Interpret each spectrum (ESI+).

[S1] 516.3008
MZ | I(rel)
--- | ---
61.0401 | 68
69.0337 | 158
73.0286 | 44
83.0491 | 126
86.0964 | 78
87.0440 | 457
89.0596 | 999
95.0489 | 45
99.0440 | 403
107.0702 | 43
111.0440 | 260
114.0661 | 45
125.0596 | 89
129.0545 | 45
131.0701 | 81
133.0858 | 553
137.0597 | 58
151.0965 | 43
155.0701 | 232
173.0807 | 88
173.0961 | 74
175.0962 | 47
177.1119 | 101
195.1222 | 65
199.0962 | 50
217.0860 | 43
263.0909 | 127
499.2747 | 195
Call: Losses from the precursor: NH3 to 499.2747. Main product ions: 133.0858 C6H13O3+, 99.0440 C5H7O2+, 89.0596 C4H9O2+, 87.0440 C4H7O2+. Ion formula probably C22H46NO12+. Estimated probability 0.69. Elutes at 2.7 min.
Chance of each structure for C22H42O12 [M+NH4]+: 28% OCCOCCOCCOCCOC1COC2C(OCCOCCOCCOCCO)COC12; 6% O=C(CCCCC(=O)OCCOCCOCCOCCO)OCCOCCOCCOCCO; 3% OCCOCCOCCOCCOCCOC1COC2C(OCCOCCOCCO)COC12 (in silico); 63% other

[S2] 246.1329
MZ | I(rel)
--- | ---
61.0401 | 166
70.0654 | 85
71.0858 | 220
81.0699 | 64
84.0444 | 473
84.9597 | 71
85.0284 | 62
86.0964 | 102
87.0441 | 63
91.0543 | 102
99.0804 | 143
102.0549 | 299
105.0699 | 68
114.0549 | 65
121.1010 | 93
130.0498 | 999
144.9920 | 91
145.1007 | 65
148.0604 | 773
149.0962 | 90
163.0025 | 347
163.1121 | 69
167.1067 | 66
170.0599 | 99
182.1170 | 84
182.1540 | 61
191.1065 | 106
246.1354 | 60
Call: [M+H]+ of C11H19NO5; best candidate, uncertain: Glu-C6:0, CCCCCC(=O)NC(CCC(=O)O)C(=O)O. Likely class: Carboxylic acids and derivatives. Estimated probability 0.58. Elutes at 2.7 min.
Chance of each structure for C11H19NO5 [M+H]+: 58% Glu-C6:0, CCCCCC(=O)NC(CCC(=O)O)C(=O)O; 42% other

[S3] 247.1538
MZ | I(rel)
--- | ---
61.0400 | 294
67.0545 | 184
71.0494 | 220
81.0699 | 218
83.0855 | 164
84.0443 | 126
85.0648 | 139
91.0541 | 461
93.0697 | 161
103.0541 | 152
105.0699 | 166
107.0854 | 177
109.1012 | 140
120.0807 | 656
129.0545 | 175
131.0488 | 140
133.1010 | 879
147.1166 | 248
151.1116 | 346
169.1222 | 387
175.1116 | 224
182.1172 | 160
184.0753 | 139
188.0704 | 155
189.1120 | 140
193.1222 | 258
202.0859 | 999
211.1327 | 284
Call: Losses from the precursor: 2 H2O to 211.1327, 3 H2O to 193.1222. By mass alone: 169.1222 C10H17O2+, 120.0807 C8H10N+, 71.0494 C4H7O+. Commonly read as 120.0807 (phenylalanine immonium), though other structures fit. No formula scored well. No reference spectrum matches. Elutes at 2.6 min.

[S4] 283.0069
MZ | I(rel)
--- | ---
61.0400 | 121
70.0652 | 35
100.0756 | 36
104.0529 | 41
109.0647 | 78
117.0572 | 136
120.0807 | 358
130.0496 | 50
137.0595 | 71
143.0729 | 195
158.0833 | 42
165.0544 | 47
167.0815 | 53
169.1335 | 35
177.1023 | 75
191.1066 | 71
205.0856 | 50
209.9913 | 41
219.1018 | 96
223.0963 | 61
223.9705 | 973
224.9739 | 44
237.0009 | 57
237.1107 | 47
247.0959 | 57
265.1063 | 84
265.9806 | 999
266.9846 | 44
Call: Losses from the precursor: NH3 to 265.9806. Fragments: 265.9806 C11H9BrNO2+, 223.9705 C9H7BrNO+, 120.0807 C8H10N+. Tentatively 5-Bromo-tryptophan, NC(Cc1c[nH]c2ccc(Br)cc12)C(=O)O or a related isomer (C11H11BrN2O2, [M+H]+). Likely class: Indoles and derivatives. Estimated probability 0.50. Elutes at 2.7 min.
Chance of each structure for C11H11BrN2O2 [M+H]+: 21% 5-Bromo-tryptophan, NC(Cc1c[nH]c2ccc(Br)cc12)C(=O)O; 18% 2-amino-3-(6-bromo-1H-indol-3-yl)propanoic acid, NC(Cc1c[nH]c2cc(Br)ccc12)C(=O)O; 61% other

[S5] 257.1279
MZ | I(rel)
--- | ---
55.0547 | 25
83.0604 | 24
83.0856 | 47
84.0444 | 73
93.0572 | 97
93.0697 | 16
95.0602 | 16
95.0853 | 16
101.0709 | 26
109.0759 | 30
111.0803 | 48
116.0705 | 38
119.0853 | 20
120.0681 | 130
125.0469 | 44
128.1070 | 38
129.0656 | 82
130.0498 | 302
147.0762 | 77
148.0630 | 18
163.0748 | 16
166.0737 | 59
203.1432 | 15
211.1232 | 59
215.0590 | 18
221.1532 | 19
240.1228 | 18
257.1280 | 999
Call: Losses from the precursor: CH2O2 to 211.1232. Main product ions: 211.1232 C14H15N2+, 129.0656 C5H9N2O2+, 116.0705 C5H10NO2+, 111.0803 C7H11O+, 84.0444 C4H6NO+, 83.0856 C6H11+. Ion formula probably C15H17N2O2+. Estimated probability 0.81. Elutes at 2.7 min.

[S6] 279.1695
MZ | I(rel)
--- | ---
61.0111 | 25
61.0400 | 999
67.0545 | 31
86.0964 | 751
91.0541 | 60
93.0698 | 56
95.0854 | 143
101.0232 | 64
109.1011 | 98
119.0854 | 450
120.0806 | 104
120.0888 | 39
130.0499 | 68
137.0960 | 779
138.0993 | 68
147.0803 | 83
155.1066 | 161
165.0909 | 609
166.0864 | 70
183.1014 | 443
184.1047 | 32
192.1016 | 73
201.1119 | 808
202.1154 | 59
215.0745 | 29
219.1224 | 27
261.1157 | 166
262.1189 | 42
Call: Ion C15H23N2O3+, likely [M+H]+ of C15H22N2O3; structure open. A better scan would help confirm this. Estimated probability 0.76. Elutes at 2.7 min.

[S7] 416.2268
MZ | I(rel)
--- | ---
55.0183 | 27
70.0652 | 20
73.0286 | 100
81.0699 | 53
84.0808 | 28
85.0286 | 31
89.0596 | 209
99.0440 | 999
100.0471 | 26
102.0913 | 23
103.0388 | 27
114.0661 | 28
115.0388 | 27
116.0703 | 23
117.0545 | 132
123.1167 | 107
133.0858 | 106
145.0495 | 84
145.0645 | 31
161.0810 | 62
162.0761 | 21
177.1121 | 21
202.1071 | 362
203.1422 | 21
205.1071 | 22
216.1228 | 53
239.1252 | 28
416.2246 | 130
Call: Ion formula probably C20H34NO8+. Estimated probability 0.56. Elutes at 2.6 min.

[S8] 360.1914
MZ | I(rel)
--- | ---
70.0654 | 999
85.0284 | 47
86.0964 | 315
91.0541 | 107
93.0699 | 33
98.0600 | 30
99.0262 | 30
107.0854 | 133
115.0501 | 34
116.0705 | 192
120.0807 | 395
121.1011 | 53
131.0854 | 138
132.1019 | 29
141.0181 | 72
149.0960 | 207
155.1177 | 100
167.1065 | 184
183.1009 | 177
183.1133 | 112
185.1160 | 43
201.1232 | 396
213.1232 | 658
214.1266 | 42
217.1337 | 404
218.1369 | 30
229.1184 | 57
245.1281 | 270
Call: [M+H]+ of C19H25N3O4; probably Phe-Pro-Pro, NC(Cc1ccccc1)C(=O)N1CCCC1C(=O)N1CCCC1C(=O)O or a near isomer. Likely class: Polypeptides. Estimated probability 0.75. Elutes at 2.7 min.
Chance of each structure for C19H25N3O4 [M+H]+: 75% Phe-Pro-Pro, NC(Cc1ccccc1)C(=O)N1CCCC1C(=O)N1CCCC1C(=O)O; 25% other

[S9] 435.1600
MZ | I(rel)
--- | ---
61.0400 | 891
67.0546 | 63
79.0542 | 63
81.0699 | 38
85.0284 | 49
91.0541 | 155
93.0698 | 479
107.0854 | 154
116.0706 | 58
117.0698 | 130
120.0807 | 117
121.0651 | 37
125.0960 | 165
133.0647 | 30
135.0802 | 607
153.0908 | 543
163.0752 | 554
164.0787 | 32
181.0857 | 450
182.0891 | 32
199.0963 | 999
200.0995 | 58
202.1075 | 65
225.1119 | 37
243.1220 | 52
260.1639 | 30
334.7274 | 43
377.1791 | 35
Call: Ranked ion formulas (unconfirmed): C17H27N2O11+ 0.82. The first would be C17H26N2O11 as [M+H]+. If C17H27N2O11+: main product ions: 199.0963 C10H15O4+, 181.0857 C10H13O3+, 163.0752 C10H11O2+, 153.0908 C9H13O2+, 135.0802 C9H11O+, 93.0698 C7H9+. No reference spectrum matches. Elutes at 2.7 min.

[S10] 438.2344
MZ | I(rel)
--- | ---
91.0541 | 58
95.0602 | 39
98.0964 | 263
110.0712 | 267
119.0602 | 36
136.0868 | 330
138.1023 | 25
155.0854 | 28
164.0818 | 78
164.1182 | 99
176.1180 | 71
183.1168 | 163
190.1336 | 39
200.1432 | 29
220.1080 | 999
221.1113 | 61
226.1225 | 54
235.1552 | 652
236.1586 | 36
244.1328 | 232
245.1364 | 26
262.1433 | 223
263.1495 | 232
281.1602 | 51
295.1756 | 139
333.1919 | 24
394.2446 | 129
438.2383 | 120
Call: Losses from the precursor: CO2 to 394.2446, C8H13NO5 to 235.1552. By mass alone: 136.0868 C7H10N3+, 110.0712 C5H8N3+, 98.0964 C6H12N+. Commonly read as 110.0712 (histidine immonium), though other structures fit. Ranked ion formulas (unconfirmed): C20H32N5O6+ 0.24. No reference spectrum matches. Elutes at 2.6 min.

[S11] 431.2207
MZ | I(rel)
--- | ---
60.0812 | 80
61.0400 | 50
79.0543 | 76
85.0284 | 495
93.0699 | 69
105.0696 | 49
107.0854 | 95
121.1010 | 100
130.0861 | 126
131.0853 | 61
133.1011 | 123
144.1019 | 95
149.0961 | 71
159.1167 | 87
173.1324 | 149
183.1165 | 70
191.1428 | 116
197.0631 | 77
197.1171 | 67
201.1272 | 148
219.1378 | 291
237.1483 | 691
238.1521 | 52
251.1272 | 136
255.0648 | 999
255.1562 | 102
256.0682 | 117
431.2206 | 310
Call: By mass alone: 173.1324 C13H17+, 130.0861 C6H12NO2+, 85.0284 C4H5O2+. Commonly read as 85.0284 (the acylcarnitine marker), though other structures fit. Ranked ion formulas (unconfirmed): C20H35N2O6S+ 0.63. The first would be C20H34N2O6S as [M+H]+. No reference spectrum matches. Elutes at 2.7 min.

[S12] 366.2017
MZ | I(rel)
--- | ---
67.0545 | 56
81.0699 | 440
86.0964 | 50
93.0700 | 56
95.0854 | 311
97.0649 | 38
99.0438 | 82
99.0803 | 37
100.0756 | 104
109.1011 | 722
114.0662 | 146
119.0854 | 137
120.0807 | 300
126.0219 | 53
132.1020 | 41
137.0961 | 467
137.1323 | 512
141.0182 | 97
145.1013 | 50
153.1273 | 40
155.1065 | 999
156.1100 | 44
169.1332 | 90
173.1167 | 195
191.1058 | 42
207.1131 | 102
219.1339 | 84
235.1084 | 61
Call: Fragment formulas: 155.1065 C9H15O2+, 109.1011 C8H13+. Ion C18H28N3O5+, likely [M+H]+ of C18H27N3O5; structure open. Estimated probability 0.71. Elutes at 2.7 min.

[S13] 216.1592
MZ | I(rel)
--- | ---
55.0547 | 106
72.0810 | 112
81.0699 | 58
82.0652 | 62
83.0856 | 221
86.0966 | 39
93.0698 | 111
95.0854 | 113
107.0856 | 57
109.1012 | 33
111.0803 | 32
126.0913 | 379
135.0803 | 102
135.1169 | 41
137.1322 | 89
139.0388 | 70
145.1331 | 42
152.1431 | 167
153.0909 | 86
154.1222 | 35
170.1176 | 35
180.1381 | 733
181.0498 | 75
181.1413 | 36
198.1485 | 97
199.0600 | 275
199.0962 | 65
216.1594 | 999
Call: Losses from the precursor: H2O to 198.1485, 2 H2O to 180.1381, CH2O2 + H2O to 152.1431. Assigned ions: 180.1381 C11H18NO+, 126.0913 C7H12NO+. Ion C11H22NO3+, likely [M+H]+ of C11H21NO3; structure open. Estimated probability 0.81. Elutes at 2.6 min.

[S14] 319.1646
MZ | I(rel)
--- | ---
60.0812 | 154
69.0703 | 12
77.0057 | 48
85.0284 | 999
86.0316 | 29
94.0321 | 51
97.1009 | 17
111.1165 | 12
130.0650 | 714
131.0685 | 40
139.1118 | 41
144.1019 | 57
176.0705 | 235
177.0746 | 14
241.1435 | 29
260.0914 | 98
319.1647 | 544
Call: Fragment formulas: 176.0705 C10H10NO2+, 130.0650 C9H8N+, 85.0284 C4H5O2+, 60.0812 C3H10N+. [M+H]+ of C17H22N2O4, probably C[N+](C)(C)CC(CC(=O)[O-])OC(=O)Cc1c[nH]c2ccccc12. Estimated probability 0.72. Elutes at 2.6 min.
Chance of each structure for C17H22N2O4 [M+H]+: 72% C[N+](C)(C)CC(CC(=O)[O-])OC(=O)Cc1c[nH]c2ccccc12; 28% other

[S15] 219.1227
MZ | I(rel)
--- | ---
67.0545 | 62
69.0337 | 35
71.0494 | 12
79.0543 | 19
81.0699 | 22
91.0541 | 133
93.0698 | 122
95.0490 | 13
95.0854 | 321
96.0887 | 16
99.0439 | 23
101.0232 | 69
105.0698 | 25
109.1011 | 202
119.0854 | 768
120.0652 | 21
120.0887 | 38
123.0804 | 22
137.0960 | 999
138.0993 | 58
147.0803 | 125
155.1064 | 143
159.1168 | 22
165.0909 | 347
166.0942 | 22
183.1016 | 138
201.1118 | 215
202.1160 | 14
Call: Losses from the precursor: H2O to 201.1118, 2 H2O to 183.1016, 3 H2O to 165.0909, CH2O2 + H2O to 155.1064. Main product ions: 165.0909 C10H13O2+, 137.0960 C9H13O+, 119.0854 C9H11+, 95.0854 C7H11+. Tentatively 4-hydroxydecanedioic acid, O=C(O)CCCCCC(O)CCC(=O)O or a related isomer (C10H18O5, [M+H]+). Likely class: Hydroxy acids and derivatives. Estimated probability 0.69. Elutes at 2.7 min.
Chance of each structure for C10H18O5 [M+H]+: 30% Hydroxysebacic acid, O=C(O)CCCCCCC(O)CC(=O)O; 5% 4-hydroxydecanedioic acid, O=C(O)CCCCCC(O)CCC(=O)O; 5% 5-Hydroxysebacate, O=C(O)CCCCC(O)CCCC(=O)O; 3% 2-Hydroxydecanedioic acid, O=C(O)CCCCCCCC(O)C(=O)O; 57% other

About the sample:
Source: Homo sapiens
MS platform: Q Exactive
Clinical group: no diabetes, overweight
Material: urine
Method: C18 RP-UHPLC, positive mode, Q Exactive
Dataset: IIN - Seed Urine Data
